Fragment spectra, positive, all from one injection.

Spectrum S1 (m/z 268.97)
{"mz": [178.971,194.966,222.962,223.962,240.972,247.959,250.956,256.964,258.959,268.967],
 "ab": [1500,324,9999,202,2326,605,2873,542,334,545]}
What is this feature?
Reads as inorganic or metal-containing ion. Confidence 0.65. RT = 0.6 min

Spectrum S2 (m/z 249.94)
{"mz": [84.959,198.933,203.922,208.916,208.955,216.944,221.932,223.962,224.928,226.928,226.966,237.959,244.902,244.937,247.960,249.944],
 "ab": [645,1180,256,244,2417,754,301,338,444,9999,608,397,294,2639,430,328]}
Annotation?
Reads as inorganic or metal-containing ion. Confidence 0.80. RT = 0.6 min

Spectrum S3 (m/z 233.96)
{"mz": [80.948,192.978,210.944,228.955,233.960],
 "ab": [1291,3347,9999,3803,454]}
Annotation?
Reads as inorganic or metal-containing ion. Confidence 0.80. RT = 0.6 min

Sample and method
Source given for the study: Pseudonitzschia
Instrument: Q-Exactive
Preparation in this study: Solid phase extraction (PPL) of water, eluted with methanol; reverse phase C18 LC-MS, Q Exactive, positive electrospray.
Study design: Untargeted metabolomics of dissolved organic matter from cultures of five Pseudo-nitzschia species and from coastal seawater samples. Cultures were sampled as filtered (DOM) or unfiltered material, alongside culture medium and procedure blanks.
Run details: setting: coastal seawater site; extract: unfiltered; material: coastal seawater dissolved organic matter
Data set: Pseudonitzschia Metabolomes
Keywords: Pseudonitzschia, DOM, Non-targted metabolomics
